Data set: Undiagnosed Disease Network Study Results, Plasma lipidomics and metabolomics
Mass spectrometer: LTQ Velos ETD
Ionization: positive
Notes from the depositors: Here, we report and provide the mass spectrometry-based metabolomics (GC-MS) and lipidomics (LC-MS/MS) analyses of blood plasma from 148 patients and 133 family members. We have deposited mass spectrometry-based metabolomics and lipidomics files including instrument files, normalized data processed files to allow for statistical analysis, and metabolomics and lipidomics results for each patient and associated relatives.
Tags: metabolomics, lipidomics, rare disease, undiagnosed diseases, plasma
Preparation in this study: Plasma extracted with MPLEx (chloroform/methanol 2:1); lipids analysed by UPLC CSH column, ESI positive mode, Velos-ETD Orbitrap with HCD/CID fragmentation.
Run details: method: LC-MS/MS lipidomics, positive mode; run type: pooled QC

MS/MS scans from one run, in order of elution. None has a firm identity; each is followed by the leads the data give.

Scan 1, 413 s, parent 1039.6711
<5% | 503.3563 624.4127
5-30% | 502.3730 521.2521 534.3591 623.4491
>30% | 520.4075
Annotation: Best ion formula, uncertain: C52H101N2O14P2+. This scan alone may not settle the call. Much of the strong signal is not assigned to this ion.

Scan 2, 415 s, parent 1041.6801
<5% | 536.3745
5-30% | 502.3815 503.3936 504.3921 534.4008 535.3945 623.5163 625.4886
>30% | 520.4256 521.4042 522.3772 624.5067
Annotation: Best ion formula, uncertain: C52H101N2O14P2+. The selected precursor is its M+2 isotope peak.

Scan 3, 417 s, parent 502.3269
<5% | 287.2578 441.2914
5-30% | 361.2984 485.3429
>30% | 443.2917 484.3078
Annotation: Best ion formula, uncertain: C26H49NO6P+. This scan alone may not settle the call.

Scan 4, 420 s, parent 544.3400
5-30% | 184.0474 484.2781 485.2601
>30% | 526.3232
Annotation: Best ion formula, uncertain: C28H51NO7P+. This scan alone may not settle the call.

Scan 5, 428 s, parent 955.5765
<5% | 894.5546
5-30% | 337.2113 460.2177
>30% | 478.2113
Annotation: Best ion formula, uncertain: C46H89N2O14P2+. This scan alone may not settle the call. (p = 0.81).
Assigned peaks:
- 337.2113 C18H29N2O4+

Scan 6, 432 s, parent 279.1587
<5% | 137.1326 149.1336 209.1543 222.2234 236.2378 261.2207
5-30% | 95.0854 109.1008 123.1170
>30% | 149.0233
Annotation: [M+H]+ of C16H22O4; a weak lead is Dibutyl phthalate, CCCCOC(=O)c1ccccc1C(=O)OCCCC or something close to it. (p = 0.51).
Chance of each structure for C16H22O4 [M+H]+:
- Dibutyl phthalate, CCCCOC(=O)c1ccccc1C(=O)OCCCC 0.51
- Diisobutyl phthalate, CC(C)COC(=O)c1ccccc1C(=O)OCC(C)C 0.07
- MEHP, CCCCC(CC)COC(=O)c1ccccc1C(=O)O 0.05
- none of these 0.37
Assigned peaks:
- 95.0854 C7H11+
- 109.1008 C8H13+
- 123.1170 C9H15+
- 137.1326 C10H17+
- 149.0233 C8H5O3+

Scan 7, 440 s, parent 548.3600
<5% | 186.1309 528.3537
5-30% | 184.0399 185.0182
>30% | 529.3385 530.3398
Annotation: Best ion formula, uncertain: C28H53NO7P+. The selected precursor is its M+2 isotope peak.

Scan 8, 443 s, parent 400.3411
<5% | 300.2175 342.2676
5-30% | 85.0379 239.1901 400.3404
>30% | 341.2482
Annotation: Composition C23H46NO4+; not identified further. This scan alone may not settle the call. Much of the strong signal is not assigned to this ion.

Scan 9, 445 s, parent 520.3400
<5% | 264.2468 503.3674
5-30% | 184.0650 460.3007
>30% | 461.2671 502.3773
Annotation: Composition C26H51NO7P+; not identified further. This scan alone may not settle the call. Much of the strong signal is not assigned to this ion.

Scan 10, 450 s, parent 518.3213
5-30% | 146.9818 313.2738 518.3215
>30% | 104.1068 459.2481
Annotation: Probably LPC 16:0, C24H50NO7P, as [M+Na]+. (p = 0.73).
Assigned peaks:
- 104.1068 C5H14NO+
- 146.9818 C2H5NaO4P+
- 313.2738 C19H37O3+
- 459.2481 C21H41NaO7P+
- 518.3215 C24H50NNaO7P+ precursor

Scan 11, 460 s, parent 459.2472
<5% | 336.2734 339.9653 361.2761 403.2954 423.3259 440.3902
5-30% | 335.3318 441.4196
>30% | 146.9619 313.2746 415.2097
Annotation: Best ion formula, uncertain: C21H41NaO7P+. This scan alone may not settle the call.

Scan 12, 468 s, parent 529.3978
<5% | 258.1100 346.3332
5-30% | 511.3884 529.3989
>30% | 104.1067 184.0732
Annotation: Mass differences fit H2O to 511.3884. Candidate ion formulas, none certain: C32H53N2O4+ (score 0.72, explains 89%). The first would be C32H52N2O4 as [M+H]+. Assuming C32H53N2O4+: peaks explained: 511.3884 C32H51N2O3+, 104.1067 C5H14NO+.

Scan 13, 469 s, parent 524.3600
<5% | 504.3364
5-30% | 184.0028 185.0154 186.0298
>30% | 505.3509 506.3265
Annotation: Best ion formula, uncertain: C26H53NO7P+. The selected precursor is its M+2 isotope peak.

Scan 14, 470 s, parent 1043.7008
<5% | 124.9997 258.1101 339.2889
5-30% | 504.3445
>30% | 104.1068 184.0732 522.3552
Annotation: Composition C52H105N2O14P2+; not identified further. (p = 0.99).
Assigned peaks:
- 104.1068 C5H14NO+
- 184.0732 C5H15NO4P+
- 504.3445 C26H51NO6P+

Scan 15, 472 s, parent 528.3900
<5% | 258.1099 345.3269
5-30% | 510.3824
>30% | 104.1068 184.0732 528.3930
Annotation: By mass alone: 104.1068 C5H14NO+. Often a marker: 104.1068 (choline); isomers are possible. Candidate ion formulas, none certain: C28H55N3O4P+ (score 0.08, explains 93%).
